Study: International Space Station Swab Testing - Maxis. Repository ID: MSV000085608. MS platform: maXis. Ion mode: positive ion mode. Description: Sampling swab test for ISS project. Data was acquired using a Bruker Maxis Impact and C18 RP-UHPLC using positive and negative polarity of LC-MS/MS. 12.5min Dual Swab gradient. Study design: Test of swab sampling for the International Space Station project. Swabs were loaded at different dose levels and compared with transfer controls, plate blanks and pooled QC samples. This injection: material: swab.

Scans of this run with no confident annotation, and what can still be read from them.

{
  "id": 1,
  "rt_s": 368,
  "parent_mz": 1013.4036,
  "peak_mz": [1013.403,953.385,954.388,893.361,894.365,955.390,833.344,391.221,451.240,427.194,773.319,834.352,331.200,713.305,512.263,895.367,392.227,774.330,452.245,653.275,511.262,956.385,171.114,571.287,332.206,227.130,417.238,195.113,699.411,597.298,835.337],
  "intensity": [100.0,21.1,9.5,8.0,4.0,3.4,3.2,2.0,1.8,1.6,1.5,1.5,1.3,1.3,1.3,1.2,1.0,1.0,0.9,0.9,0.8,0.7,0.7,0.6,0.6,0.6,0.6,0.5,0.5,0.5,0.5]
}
Losses from the precursor: C2H4O2 to 953.385, C6H12O6 to 833.344.

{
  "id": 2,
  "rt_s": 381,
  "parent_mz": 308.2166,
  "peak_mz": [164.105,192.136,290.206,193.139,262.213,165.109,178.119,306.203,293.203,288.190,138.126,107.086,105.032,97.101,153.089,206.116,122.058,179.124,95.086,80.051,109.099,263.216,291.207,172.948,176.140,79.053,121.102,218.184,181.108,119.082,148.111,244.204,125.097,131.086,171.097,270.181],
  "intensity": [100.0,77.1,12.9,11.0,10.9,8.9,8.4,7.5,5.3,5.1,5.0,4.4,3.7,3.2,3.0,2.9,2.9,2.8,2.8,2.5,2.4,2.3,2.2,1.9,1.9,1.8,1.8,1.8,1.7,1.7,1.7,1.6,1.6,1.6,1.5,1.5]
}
Losses from the precursor: H2O to 290.206, CH2O2 to 262.213.

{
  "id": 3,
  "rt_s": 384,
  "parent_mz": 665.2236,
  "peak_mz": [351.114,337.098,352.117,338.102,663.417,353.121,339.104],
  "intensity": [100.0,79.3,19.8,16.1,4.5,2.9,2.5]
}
Formula candidates: C35H37O13+, score 0.12.

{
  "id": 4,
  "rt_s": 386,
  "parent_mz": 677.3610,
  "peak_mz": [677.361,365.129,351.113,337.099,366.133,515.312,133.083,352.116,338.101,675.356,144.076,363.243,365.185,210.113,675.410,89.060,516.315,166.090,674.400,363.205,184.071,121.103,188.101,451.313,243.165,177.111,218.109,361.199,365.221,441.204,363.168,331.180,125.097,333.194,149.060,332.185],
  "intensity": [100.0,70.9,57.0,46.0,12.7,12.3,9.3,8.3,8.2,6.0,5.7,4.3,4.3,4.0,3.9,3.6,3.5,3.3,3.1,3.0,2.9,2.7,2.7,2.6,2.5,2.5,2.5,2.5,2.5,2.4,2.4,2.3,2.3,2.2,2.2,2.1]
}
Losses from the precursor: C6H10O5 to 515.312. Small ions: 89.060 C4H9O2+.

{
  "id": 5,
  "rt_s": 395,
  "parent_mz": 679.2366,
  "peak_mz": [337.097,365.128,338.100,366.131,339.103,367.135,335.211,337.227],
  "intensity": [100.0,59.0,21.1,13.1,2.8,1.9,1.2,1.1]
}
Formula candidates: C36H39O13+, score 0.16; C29H43O18+, score 0.08.

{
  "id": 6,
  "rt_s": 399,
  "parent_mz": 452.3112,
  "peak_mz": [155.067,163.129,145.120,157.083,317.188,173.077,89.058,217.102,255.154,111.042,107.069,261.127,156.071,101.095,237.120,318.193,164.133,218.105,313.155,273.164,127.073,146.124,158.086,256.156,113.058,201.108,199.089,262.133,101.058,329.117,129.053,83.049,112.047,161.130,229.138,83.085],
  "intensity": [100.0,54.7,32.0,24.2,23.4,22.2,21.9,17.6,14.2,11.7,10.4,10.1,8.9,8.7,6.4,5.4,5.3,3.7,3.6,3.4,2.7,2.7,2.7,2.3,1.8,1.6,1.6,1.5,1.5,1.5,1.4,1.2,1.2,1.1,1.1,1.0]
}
Small ions: 107.069 C4H11O3+, 89.058 C4H9O2+. Commonly read as 89.058 (polyethylene glycol unit), though other structures fit.

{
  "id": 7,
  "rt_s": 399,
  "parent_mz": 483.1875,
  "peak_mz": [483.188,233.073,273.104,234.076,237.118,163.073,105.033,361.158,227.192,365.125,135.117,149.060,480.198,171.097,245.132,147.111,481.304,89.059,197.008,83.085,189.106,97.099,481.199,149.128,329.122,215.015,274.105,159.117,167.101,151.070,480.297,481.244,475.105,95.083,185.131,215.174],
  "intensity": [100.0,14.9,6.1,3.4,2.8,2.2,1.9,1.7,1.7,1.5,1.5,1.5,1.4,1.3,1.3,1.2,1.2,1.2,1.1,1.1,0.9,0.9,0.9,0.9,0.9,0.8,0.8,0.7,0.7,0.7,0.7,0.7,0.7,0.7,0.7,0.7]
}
Small ions: 89.059 C4H9O2+, 83.085 C6H11+.

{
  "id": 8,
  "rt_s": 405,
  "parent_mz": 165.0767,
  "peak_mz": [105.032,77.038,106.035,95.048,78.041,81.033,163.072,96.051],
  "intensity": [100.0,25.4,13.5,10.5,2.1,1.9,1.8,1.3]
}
Formula candidates: C7H9N4O+, score 0.84.

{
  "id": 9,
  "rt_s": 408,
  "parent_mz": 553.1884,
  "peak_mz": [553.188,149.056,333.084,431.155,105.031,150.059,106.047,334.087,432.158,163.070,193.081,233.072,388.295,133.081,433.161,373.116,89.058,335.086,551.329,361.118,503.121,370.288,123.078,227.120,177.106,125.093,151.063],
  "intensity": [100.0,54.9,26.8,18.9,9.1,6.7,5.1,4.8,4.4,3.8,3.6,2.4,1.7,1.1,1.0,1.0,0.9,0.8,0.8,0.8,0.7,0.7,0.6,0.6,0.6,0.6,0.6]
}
Formula candidates: C25H34ClN4O6S+, score 0.13.

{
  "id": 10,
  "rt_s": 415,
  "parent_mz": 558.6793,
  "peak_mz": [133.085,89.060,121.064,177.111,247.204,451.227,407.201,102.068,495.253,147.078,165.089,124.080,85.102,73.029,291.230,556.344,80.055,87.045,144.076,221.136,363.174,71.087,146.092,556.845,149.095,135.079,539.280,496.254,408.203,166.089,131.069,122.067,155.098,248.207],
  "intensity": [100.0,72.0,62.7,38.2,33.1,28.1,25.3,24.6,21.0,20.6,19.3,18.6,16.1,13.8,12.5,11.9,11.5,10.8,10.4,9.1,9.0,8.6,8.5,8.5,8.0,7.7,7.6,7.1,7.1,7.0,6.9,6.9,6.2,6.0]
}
Small ions: 144.076 C5H10N3O2+, 89.060 C4H9O2+, 87.045 C4H7O2+, 85.102 C6H13+, 73.029 C3H5O2+, 71.087 C5H11+. Commonly read as 89.060 (polyethylene glycol unit), though other structures fit.

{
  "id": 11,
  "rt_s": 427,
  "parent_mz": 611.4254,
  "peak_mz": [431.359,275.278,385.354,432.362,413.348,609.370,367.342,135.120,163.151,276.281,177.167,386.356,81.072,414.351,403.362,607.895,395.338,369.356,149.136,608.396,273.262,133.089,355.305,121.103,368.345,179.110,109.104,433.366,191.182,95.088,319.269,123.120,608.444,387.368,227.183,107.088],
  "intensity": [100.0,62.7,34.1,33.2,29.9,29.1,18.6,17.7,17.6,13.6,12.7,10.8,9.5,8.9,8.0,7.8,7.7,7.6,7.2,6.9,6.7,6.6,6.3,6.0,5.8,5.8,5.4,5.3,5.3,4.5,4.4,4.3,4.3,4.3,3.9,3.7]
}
Losses from the precursor: C6H12O6 to 431.359. Small ions: 121.103 C9H13+.

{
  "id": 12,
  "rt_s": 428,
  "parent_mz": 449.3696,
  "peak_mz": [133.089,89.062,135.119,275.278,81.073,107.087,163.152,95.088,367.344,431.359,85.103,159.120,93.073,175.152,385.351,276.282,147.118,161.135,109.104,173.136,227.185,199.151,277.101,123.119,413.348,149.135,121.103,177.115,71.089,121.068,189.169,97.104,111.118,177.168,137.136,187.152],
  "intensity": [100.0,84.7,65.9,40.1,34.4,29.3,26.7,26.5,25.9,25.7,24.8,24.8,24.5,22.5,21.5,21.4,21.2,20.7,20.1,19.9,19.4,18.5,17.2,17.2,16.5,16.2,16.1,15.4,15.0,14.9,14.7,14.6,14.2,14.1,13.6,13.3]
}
Losses from the precursor: H2O to 431.359, 2 H2O to 413.348, CH2O2 + H2O to 385.351. Small ions: 135.119 C10H15+, 123.119 C9H15+, 121.103 C9H13+, 111.118 C8H15+, 107.087 C8H11+, 95.088 C7H11+, 85.103 C6H13+.

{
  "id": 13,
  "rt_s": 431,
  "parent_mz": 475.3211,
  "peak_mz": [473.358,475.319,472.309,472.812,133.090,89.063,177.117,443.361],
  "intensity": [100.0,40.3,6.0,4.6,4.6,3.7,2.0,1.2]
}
Best ion formula, uncertain: C27H43N2O5+. This spectrum alone may not be enough to confirm it. Much of the strong signal is not assigned to this ion.

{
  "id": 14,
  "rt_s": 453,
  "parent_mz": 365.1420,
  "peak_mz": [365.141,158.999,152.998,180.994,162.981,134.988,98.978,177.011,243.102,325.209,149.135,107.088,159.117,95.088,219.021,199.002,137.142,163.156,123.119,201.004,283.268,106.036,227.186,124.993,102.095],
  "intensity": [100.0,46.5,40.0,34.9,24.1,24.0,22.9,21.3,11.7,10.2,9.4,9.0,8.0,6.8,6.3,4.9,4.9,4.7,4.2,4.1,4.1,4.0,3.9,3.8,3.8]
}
Small ions: 163.156 C6H19N4O+, 149.135 C11H17+, 123.119 C9H15+.

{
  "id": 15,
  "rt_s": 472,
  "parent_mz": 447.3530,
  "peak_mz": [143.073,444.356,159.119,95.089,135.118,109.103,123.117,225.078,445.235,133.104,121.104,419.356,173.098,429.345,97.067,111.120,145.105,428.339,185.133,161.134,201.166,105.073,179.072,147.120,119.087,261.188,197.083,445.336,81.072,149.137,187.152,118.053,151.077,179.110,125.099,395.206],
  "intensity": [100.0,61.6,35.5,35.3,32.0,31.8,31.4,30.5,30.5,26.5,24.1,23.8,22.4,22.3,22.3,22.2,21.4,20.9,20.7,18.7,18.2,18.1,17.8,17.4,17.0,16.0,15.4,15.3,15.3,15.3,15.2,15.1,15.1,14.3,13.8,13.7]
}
Losses from the precursor: H2O to 429.345, CO to 419.356. Small ions: 135.118 C10H15+, 109.103 C8H13+, 81.072 C6H9+.

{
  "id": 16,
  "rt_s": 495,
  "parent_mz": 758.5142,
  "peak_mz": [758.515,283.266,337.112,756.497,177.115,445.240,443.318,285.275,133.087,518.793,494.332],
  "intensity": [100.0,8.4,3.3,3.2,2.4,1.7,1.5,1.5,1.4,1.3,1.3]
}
Formula candidates: C51H68NO4+, score 0.13.
